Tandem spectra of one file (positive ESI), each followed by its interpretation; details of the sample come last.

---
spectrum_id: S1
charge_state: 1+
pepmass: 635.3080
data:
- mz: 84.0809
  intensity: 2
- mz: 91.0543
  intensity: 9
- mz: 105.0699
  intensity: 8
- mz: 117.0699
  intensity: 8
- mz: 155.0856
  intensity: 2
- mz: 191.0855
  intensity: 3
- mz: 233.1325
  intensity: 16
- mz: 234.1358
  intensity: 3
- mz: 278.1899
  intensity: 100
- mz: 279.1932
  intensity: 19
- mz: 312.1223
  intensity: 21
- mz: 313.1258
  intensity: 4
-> Small ions: 117.0699 C9H9+, 105.0699 C8H9+, 91.0543 C7H7+. No confident formula. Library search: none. Retention 2.9 min.

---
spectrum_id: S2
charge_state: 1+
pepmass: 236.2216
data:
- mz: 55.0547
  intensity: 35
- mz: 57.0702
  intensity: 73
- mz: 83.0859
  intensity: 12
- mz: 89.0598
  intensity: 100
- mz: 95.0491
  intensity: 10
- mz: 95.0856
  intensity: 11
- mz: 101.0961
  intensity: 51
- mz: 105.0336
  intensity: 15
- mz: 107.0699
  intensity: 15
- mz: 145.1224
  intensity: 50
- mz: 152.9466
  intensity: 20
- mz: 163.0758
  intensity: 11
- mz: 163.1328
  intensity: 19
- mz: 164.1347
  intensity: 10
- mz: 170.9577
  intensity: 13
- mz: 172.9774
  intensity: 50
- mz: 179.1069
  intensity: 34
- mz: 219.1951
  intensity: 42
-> Likely 1-[2-(2-butoxyethoxy)ethoxy]butane, CCCCOCCOCCOCCCC (C12H26O3, [M+NH4]+). Likely class: Organooxygen compounds. Confidence 0.73. Retention 3.9 min.
Structure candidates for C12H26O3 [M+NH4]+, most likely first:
  0.73 1-[2-(2-butoxyethoxy)ethoxy]butane, CCCCOCCOCCOCCCC
  0.27 none of these
Assigned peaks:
  219.1951 = C12H27O3+ (loss of NH3)
  163.1328 = C8H19O3+ (*OCCOCCOCCCC)
  107.0699 = C4H11O3+ (loss of C8H19N)
  101.0961 = C6H13O+ (*CCOCCCC)
  95.0856 = C7H11+ (loss of C5H19NO3)
  83.0859 = C6H11+ (loss of C6H19NO3)
  57.0702 = C4H9+ (*CCCC)
  55.0547 = C4H7+ (loss of C8H23NO3)

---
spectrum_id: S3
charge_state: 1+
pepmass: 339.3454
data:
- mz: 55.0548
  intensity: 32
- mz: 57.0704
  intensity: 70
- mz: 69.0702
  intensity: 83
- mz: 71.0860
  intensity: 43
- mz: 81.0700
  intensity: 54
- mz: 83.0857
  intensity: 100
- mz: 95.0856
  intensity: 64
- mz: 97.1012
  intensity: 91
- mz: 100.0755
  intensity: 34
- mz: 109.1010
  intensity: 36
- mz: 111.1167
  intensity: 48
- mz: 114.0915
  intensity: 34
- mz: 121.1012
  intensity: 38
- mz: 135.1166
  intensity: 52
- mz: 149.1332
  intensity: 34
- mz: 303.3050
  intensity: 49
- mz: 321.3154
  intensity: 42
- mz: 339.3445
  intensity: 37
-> Small ions: 135.1166 C10H15+, 121.1012 C9H13+, 111.1167 C8H15+, 109.1010 C8H13+, 97.1012 C7H13+, 95.0856 C7H11+, 83.0857 C6H11+, 81.0700 C6H9+, 71.0860 C5H11+, 69.0702 C5H9+, 57.0704 C4H9+, 55.0548 C4H7+. No confident formula. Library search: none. Retention 5.0 min.

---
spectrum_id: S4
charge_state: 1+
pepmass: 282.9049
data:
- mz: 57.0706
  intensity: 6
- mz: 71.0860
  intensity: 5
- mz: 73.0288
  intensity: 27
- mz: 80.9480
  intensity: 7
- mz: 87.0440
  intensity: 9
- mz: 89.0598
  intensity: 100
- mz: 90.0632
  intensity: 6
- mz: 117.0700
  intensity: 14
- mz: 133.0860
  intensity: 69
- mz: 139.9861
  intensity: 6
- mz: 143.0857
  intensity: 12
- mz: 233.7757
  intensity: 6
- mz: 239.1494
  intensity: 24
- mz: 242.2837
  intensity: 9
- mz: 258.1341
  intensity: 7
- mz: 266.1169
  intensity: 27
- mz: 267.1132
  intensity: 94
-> Small ions: 73.0288 C3H5O2+, 71.0860 C5H11+, 57.0706 C4H9+. No confident formula. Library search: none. Retention 3.5 min.

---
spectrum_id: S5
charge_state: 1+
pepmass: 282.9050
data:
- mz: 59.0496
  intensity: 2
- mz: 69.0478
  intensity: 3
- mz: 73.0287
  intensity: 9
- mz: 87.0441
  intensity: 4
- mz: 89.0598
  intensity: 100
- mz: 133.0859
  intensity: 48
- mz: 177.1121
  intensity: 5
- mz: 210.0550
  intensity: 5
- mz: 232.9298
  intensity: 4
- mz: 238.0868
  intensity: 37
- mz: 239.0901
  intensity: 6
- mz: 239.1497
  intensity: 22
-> Small ions: 73.0287 C3H5O2+. No confident formula. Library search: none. Retention 1.4 min.

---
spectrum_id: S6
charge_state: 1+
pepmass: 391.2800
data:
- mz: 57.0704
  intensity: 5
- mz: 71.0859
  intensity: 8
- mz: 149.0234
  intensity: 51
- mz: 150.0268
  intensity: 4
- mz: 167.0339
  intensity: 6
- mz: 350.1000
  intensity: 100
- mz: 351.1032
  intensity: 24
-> Small ions: 71.0859 C5H11+, 57.0704 C4H9+. No confident formula. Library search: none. Retention 3.0 min.

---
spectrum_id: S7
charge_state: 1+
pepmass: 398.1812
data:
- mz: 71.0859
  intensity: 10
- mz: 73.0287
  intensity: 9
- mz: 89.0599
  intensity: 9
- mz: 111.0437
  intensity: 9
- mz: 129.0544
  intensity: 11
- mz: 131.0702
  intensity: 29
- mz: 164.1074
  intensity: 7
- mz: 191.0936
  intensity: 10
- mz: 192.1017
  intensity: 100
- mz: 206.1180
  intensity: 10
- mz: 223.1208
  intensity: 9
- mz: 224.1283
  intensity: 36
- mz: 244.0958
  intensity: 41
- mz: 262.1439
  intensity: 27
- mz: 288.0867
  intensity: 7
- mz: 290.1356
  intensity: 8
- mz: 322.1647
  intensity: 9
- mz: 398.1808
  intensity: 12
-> Tentative composition C19H28NO8+. Confidence 0.75. Retention 1.4 min.
Assigned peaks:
  398.1808 = C19H28NO8+ (precursor)
  322.1647 = C17H24NO5+ (loss of C2H4O3)
  262.1439 = C15H20NO3+ (loss of C4H8O5)
  244.0958 = C11H16O6+•
  224.1283 = C12H18NO3+ (loss of C7H10O5)
  206.1180 = C12H16NO2+ (loss of C7H12O6)
  192.1017 = C11H14NO2+
  164.1074 = C10H14NO+
  131.0702 = C6H11O3+
  129.0544 = C6H9O3+
  111.0437 = C6H7O2+
  89.0599 = C4H9O2+
  73.0287 = C3H5O2+
  71.0859 = C5H11+

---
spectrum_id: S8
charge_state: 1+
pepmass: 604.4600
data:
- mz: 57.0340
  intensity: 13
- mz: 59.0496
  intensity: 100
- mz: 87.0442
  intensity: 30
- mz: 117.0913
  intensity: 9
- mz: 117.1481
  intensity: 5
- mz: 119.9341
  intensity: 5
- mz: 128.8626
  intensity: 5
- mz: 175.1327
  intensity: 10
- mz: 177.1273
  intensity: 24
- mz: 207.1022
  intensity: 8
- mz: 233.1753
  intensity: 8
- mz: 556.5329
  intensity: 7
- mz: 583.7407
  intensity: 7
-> Small ions: 87.0442 C4H7O2+, 59.0496 C3H7O+, 57.0340 C3H5O+. Ranked ion formulas (unconfirmed): C36H62NO6+ (score 0.26, explains 75%). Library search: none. Retention 6.1 min.

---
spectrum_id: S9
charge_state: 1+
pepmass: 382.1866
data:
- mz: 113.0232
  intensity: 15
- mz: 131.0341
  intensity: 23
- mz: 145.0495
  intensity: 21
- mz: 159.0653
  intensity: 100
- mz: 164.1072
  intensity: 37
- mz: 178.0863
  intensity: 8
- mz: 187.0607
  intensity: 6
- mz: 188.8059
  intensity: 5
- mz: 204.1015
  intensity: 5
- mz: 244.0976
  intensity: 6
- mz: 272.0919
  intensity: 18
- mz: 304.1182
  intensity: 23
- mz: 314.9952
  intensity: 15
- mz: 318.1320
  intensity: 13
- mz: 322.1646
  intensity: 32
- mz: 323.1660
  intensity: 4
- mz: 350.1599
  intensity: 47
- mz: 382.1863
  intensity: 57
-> Neutral losses: CH4O to 350.1599, C2H4O2 to 322.1646. Small ions: 113.0232 C5H5O3+. No confident formula. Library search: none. Retention 2.0 min.

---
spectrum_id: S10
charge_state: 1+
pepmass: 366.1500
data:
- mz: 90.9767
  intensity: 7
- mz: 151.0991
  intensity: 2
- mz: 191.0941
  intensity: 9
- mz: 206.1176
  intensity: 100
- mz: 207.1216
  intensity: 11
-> Ranked ion formulas (unconfirmed): C13H24N3O9+ (score 0.09, explains 78%). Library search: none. Retention 1.7 min.

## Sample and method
Organism or sample type: Homo sapiens
MS platform: Q Exactive
This injection: method: C18 reverse phase, positive ESI, Q Exactive; run type: standard; extract: ethanol-water (9:1)
